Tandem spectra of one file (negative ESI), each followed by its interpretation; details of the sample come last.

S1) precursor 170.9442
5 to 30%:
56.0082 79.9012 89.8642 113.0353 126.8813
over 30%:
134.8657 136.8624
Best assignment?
Reads as inorganic or metal-containing ion. (p = 0.65).

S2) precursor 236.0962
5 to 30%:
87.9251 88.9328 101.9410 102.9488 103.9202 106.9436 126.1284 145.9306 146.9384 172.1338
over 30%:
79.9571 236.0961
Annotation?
Tentative composition C9H18NO4S-.

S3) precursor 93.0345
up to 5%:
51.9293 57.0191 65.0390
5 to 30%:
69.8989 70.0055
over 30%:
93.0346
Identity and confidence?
Tentative composition C6H5O-.

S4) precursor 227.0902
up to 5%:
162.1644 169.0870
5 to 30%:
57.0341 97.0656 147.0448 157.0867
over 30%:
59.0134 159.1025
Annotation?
No confident formula. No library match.

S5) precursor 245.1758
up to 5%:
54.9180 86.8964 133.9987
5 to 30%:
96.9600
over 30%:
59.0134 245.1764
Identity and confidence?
Likely formula C13H26O4 ([M-H]-, ion C13H25O4-). (p = 0.90).
Peak formulas, by exact mass: 245.1764 = C13H25O4- (precursor) | 59.0134 = C2H3O2-

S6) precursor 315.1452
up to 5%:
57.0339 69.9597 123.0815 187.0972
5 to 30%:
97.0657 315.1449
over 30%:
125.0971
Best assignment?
Likely formula C15H24O7 ([M-H]-, ion C15H23O7-). (p = 0.82).
Peak formulas, by exact mass: 315.1449 = C15H23O7- (precursor) | 125.0971 = C8H13O- | 123.0815 = C8H11O- | 97.0657 = C6H9O-
Chance of each structure for C15H24O7 [M-H]-: O=C(O)CCCCCCCC(=O)OC1COC2C(O)COC12 (in silico): 0.15 | something else: 0.85

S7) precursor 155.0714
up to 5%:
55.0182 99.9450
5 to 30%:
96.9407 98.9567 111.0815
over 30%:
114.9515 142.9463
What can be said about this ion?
Tentative composition C8H11O3-. Much of the strong signal is not assigned to this ion.

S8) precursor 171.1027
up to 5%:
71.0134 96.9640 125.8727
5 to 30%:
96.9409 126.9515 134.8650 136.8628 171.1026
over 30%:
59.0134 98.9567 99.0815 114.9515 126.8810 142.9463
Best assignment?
Tentative composition C9H15O3-. The call may need more than this one scan. Much of the strong signal is not assigned to this ion.

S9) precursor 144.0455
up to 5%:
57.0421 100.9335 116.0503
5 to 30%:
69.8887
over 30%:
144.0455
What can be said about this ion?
Likely formula C9H7NO ([M-H]-, ion C9H6NO-).

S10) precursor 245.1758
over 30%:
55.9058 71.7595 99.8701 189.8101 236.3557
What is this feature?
Composition C13H25O4-; not identified further. Much of the strong signal is not assigned to this ion.

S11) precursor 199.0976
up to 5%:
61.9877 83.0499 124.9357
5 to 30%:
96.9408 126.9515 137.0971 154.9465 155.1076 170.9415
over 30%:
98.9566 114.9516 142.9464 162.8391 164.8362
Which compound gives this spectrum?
Tentative composition C10H15O4-. Much of the strong signal is not assigned to this ion.

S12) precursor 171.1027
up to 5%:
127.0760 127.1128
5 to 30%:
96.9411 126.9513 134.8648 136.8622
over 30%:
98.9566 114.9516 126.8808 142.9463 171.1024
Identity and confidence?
Tentative composition C9H15O3-. The call may need more than this one scan. Much of the strong signal is not assigned to this ion.

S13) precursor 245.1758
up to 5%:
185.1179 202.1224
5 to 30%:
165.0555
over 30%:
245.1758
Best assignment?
Tentative composition C13H25O4-.

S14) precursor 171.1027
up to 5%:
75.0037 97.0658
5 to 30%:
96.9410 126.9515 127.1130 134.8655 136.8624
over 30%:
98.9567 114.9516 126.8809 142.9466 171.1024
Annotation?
Tentative composition C9H15O3-. The call may need more than this one scan. Much of the strong signal is not assigned to this ion.

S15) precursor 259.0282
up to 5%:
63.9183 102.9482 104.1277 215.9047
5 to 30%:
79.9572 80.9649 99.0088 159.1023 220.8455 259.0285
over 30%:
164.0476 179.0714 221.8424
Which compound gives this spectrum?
Likely formula C10H12O6S ([M-H]-, ion C10H11O6S-). (p = 0.80).
Peak formulas, by exact mass: 259.0285 = C10H11O6S- (precursor) | 179.0714 = C10H11O3- (SO3 lost) | 164.0476 = C9H8O3-• | 99.0088 = C4H3O3- | 80.9649 = HO3S-
Chance of each structure for C10H12O6S [M-H]-: C=C(C)c1cc(OS(=O)(=O)O)c(OC)cc1O: 0.10 | something else: 0.90

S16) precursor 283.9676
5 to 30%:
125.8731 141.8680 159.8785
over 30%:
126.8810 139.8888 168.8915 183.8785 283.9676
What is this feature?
Reads as inorganic or metal-containing ion. (p = 0.80).

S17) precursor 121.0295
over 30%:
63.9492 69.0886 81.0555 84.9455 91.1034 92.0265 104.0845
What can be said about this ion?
Likely formula C7H6O2 ([M-H]-, ion C7H5O2-). Much of the strong signal is not assigned to this ion.

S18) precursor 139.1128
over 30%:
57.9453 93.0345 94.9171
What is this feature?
Likely formula C9H16O ([M-H]-, ion C9H15O-).

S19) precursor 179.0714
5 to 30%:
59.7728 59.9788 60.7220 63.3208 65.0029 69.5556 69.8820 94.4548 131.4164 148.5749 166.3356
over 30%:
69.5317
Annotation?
Likely formula C10H12O3 ([M-H]-, ion C10H11O3-). Much of the strong signal is not assigned to this ion.

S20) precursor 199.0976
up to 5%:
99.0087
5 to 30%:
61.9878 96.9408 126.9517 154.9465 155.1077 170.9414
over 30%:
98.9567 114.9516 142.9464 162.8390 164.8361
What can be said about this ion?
Tentative composition C10H15O4-. Much of the strong signal is not assigned to this ion.

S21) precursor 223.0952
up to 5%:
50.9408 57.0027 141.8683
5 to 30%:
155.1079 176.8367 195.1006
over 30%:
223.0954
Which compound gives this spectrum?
Mass differences fit CO to 195.1006. No confident formula. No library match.

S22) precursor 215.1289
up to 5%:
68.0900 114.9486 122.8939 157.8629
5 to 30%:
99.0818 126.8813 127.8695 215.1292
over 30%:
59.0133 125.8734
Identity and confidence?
Likely formula C11H20O4 ([M-H]-, ion C11H19O4-). Much of the strong signal is not assigned to this ion.

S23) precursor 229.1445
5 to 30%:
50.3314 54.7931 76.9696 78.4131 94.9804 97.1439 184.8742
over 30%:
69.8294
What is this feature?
Composition C12H21O4-; not identified further. Much of the strong signal is not assigned to this ion.

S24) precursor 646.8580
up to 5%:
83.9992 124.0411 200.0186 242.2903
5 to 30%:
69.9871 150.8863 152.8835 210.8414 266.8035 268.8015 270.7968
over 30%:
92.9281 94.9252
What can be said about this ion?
Reads as inorganic or metal-containing ion. (p = 0.80).

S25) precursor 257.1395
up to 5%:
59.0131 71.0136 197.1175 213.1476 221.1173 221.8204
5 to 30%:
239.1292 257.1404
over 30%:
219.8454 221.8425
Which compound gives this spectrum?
Likely formula C13H22O5 ([M-H]-, ion C13H21O5-). Much of the strong signal is not assigned to this ion.
